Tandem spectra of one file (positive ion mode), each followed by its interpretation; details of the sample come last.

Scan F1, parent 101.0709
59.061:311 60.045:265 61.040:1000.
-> Best ion formula, uncertain: C4H9N2O+. RT = 2.5 min.
Peak assignments: 60.045 = C2H6NO+; 59.061 = C2H7N2+

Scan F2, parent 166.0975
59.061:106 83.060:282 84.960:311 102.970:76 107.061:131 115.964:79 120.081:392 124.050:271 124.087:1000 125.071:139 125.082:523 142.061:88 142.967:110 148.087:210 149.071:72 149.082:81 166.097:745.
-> Likely formula C8H11N3O ([M+H]+, ion C8H12N3O+). RT = 2.5 min.
Peak assignments: 166.097 = C8H12N3O+ (precursor); 149.071 = C8H9N2O+; 148.087 = C8H10N3+; 125.071 = C6H9N2O+; 124.087 = C6H10N3+; 124.050 = C5H6N3O+; 107.061 = C6H7N2+; 83.060 = C4H7N2+; 59.061 = C2H7N2+
Possible structures for C8H11N3O [M+H]+ (probability): 4% CC(=O)Nc1cc(C)cc(N)n1 (in silico); 3% CC(=O)Nc1c(N)cccc1N (in silico); 3% CC(=O)Nc1ccc(C)c(N)n1 (in silico); 90% other

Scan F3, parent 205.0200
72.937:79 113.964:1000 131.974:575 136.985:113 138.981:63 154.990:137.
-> Reads as inorganic or metal-containing ion. RT = 2.5 min

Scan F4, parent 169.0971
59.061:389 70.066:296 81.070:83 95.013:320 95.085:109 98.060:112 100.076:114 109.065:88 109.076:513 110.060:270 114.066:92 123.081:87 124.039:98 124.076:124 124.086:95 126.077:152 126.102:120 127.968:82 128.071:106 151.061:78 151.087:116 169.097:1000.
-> Likely formula C8H12N2O2 ([M+H]+, ion C8H13N2O2+). RT = 2.5 min.
Peak assignments: 169.097 = C8H13N2O2+ (precursor); 151.087 = C8H11N2O+; 128.071 = C6H10NO2+; 124.076 = C7H10NO+; 124.039 = C6H6NO2+; 110.060 = C6H8NO+; 109.076 = C6H9N2+; 109.065 = C7H9O+; 100.076 = C5H10NO+; 98.060 = C5H8NO+; 95.085 = C7H11+; 95.013 = C5H3O2+; 81.070 = C6H9+; 70.066 = C4H8N+; 59.061 = C2H7N2+
Possible structures for C8H12N2O2 [M+H]+ (probability): 38% N-(3-aminopropyl)furan-2-carboxamide, NCCCNC(=O)c1ccco1; 62% other

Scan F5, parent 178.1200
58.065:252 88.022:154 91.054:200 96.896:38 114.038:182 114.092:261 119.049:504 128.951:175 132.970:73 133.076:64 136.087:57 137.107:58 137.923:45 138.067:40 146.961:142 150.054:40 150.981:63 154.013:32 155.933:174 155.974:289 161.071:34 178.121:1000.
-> Likely formula C11H15NO ([M+H]+, ion C11H16NO+). RT = 2.5 min

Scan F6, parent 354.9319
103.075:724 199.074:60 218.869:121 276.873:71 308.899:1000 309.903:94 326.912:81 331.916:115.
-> Reads as inorganic or metal-containing ion. RT = 2.5 min

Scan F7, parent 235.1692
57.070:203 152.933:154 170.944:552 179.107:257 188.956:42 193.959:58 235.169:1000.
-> Best ion formula, uncertain: C15H23O2+. RT = 2.5 min

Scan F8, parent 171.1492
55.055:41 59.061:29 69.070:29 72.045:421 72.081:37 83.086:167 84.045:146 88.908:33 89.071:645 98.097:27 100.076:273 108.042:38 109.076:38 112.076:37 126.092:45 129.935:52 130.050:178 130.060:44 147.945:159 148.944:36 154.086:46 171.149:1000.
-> [M+H]+ of C9H18N2O; a weak lead is 3-Cyclohexyl-1,1-dimethylurea, CN(C)C(=O)NC1CCCCC1 or something close to it. RT = 2.5 min.
Peak assignments: 171.149 = C9H19N2O+ (precursor); 126.092 = C7H12NO+; 112.076 = C6H10NO+; 109.076 = C6H9N2+; 100.076 = C5H10NO+; 98.097 = C6H12N+; 89.071 = C3H9N2O+; 84.045 = C4H6NO+; 83.086 = C6H11+; 72.081 = C4H10N+; 72.045 = C3H6NO+; 69.070 = C5H9+; 59.061 = C2H7N2+; 55.055 = C4H7+
Possible structures for C9H18N2O [M+H]+ (probability): 28% 3-Cyclohexyl-1,1-dimethylurea, CN(C)C(=O)NC1CCCCC1; 72% other

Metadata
MS platform: Q Exactive
Run type: blank
Method: C18 RP-UHPLC positive mode, Q Exactive
Study: SEED Grants - - Urine
Keywords: GNPS, Urine, SEED Grants, Metabolomics
